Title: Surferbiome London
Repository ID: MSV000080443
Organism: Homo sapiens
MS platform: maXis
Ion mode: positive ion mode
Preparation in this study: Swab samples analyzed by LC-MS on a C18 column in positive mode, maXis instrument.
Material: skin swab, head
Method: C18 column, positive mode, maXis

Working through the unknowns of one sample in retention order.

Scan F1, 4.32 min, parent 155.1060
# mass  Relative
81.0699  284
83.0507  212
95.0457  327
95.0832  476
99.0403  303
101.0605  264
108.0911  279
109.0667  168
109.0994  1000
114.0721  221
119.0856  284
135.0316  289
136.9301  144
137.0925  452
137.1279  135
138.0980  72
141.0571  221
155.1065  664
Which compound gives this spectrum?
Best ion formula, uncertain: C9H15O2+.

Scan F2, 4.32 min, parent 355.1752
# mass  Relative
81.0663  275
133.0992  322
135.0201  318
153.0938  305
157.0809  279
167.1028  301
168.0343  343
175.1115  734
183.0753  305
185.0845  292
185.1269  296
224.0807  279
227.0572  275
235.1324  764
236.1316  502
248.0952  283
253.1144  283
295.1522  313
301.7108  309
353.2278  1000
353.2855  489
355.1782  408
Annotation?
Best ion formula, uncertain: C18H27O7+. This scan alone may not settle the call. Some main peaks are unassigned, so the spectrum may be mixed.

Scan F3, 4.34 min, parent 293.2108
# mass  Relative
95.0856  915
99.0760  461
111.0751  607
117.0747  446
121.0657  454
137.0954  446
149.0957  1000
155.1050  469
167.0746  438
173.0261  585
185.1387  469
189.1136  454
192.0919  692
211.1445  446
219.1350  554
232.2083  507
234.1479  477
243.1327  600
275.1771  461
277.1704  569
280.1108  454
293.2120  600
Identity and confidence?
Best ion formula, uncertain: C18H29O3+. Some main peaks are unassigned, so the spectrum may be mixed.

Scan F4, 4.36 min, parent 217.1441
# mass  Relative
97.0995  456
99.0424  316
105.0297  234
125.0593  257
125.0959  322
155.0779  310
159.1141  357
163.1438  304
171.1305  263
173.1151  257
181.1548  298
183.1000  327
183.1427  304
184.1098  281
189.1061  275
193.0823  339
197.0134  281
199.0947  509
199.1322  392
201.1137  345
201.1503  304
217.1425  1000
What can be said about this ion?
Ion formula C11H21O4+; adduct and structure open. This scan alone may not settle the call. Some main peaks are unassigned, so the spectrum may be mixed.

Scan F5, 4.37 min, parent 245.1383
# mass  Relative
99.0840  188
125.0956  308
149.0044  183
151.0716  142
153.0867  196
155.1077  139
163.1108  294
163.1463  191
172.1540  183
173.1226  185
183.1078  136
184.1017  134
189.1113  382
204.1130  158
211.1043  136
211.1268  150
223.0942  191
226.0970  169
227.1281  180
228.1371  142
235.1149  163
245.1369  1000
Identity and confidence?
Best ion formula, uncertain: C12H21O5+. Some main peaks are unassigned, so the spectrum may be mixed.

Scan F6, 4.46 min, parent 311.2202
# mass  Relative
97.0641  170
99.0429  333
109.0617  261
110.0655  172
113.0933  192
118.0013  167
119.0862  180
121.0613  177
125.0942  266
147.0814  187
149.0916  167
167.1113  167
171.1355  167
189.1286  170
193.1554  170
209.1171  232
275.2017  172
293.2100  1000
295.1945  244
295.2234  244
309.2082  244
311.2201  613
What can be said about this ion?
Best ion formula, uncertain: C18H31O4+. This scan alone may not settle the call. Some main peaks are unassigned, so the spectrum may be mixed.

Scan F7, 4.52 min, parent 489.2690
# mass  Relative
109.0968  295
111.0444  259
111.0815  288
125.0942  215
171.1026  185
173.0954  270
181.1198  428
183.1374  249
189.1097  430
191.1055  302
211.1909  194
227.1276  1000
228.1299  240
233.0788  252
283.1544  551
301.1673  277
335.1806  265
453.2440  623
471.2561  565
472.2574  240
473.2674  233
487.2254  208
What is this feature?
Best ion formula, uncertain: C24H41O10+. This scan alone may not settle the call.

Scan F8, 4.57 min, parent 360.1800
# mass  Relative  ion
105.0336  276  C7H5O+
111.0797  74  C7H11O+
119.1096  77
135.0766  126
137.0954  132  C9H13O+
143.0663  73
149.0598  214  C9H9O2+
151.0740  75  C9H11O2+
157.0845  73  C8H13O3+
159.0818  83
163.0741  1000  C10H11O2+ (loss of C10H15NO3)
164.0784  129
183.1023  99
201.0826  75
215.1787  72  C16H23+ (loss of C4H3NO5)
272.1339  74
290.1703  75
291.2010  73
325.1980  86
325.2383  91
327.2186  119
331.1151  72
What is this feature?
Best ion formula, uncertain: C20H26NO5+.
Structure candidates for C20H22O5 [M+NH4]+, most likely first: Di(propylene glycol) dibenzoate, CC(COCC(C)OC(=O)c1ccccc1)OC(=O)c1ccccc1, p=0.13; none of these, p=0.87

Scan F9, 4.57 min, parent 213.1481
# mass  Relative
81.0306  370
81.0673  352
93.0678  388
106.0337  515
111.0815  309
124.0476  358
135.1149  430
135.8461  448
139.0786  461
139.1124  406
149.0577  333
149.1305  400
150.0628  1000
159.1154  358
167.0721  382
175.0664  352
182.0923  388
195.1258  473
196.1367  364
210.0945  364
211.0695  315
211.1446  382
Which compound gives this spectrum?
Best ion formula, uncertain: C12H21O3+. This scan alone may not settle the call. Some main peaks are unassigned, so the spectrum may be mixed.

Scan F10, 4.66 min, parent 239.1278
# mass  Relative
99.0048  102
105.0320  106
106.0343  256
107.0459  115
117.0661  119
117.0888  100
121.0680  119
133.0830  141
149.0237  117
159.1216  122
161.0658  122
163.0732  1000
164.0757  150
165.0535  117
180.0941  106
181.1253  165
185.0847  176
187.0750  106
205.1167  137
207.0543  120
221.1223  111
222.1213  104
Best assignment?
Ion C13H19O4+, likely [M+H]+ of C13H18O4; structure open. Some main peaks are unassigned, so the spectrum may be mixed.

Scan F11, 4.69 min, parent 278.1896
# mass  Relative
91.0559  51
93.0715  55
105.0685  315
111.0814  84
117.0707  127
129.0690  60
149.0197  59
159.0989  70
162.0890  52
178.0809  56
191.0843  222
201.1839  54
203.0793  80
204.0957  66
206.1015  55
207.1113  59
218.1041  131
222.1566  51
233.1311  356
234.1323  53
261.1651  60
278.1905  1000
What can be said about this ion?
Ion formula C20H24N+; adduct and structure open.

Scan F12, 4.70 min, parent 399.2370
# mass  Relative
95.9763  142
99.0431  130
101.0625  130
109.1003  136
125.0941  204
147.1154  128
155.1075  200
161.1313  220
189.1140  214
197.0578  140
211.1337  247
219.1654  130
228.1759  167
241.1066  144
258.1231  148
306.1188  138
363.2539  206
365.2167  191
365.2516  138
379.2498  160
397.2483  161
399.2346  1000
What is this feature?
Best ion formula, uncertain: C21H35O7+. This scan alone may not settle the call. Some main peaks are unassigned, so the spectrum may be mixed.

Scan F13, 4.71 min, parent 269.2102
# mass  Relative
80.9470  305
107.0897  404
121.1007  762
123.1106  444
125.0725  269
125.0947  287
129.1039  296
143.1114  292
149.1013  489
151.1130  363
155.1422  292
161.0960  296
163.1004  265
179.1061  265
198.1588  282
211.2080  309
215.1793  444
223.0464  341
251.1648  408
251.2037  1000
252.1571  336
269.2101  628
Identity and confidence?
Fragments with one fitting formula: 121.1007 C9H13+.

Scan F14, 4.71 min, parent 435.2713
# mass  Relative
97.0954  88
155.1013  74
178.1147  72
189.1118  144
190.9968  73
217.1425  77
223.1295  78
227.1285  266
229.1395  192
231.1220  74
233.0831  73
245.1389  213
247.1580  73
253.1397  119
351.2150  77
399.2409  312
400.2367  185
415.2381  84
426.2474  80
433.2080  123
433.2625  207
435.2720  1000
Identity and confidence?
Not annotated.

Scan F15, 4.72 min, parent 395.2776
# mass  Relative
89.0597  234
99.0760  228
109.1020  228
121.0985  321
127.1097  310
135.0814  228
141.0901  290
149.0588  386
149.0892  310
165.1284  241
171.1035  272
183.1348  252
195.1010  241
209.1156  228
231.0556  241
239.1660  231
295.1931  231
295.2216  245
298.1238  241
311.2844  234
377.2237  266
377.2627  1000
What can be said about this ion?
Best ion formula, uncertain: C23H39O5+. This scan alone may not settle the call. Some main peaks are unassigned, so the spectrum may be mixed.

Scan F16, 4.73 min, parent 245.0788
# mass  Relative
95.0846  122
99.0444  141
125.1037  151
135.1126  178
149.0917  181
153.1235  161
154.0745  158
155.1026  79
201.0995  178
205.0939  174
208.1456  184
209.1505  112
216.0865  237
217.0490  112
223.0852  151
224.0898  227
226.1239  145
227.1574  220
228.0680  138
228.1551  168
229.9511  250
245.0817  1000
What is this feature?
Fragments with one fitting formula: 99.0444 C5H7O2+, 95.0846 C7H11+.

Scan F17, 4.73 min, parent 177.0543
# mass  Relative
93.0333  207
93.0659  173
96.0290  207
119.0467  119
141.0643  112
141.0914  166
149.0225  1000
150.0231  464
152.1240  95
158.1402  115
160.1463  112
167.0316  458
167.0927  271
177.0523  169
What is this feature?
Best ion formula, uncertain: C10H9O3+. Some main peaks are unassigned, so the spectrum may be mixed.

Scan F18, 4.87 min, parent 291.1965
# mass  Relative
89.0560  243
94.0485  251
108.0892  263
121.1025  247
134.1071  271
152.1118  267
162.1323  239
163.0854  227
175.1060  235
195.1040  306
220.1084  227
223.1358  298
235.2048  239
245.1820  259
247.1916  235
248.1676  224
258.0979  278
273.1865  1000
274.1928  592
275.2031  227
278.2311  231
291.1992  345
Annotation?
Best ion formula, uncertain: C18H27O3+. Some main peaks are unassigned, so the spectrum may be mixed.

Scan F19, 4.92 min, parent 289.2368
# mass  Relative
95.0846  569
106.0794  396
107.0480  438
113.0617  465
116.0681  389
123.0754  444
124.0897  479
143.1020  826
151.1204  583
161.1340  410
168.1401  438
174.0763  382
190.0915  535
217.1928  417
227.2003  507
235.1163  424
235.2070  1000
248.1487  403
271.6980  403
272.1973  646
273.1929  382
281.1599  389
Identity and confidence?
Best ion formula, uncertain: C16H33O4+. This scan alone may not settle the call. Some main peaks are unassigned, so the spectrum may be mixed.

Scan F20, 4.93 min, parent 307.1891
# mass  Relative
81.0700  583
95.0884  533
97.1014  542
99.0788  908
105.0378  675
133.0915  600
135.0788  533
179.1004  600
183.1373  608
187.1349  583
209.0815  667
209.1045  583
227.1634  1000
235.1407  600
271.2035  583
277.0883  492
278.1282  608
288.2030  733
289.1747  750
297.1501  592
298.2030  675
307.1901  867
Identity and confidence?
Best ion formula, uncertain: C18H27O4+. This spectrum alone may not be enough to confirm it. Some main peaks are unassigned, so the spectrum may be mixed.

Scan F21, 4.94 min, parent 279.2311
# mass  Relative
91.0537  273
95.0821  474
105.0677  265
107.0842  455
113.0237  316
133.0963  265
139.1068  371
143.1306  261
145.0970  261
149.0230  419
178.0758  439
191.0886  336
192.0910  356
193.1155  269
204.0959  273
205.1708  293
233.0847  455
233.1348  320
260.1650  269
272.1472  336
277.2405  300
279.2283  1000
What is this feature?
Best ion formula, uncertain: C18H31O2+. This scan alone may not settle the call. Some main peaks are unassigned, so the spectrum may be mixed.

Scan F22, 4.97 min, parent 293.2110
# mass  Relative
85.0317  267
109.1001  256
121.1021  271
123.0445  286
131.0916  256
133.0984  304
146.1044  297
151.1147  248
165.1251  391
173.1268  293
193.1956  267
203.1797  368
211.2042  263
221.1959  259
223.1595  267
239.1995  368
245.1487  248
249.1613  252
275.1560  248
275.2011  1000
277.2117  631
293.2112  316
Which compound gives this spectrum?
Best ion formula, uncertain: C18H29O3+. Some main peaks are unassigned, so the spectrum may be mixed.
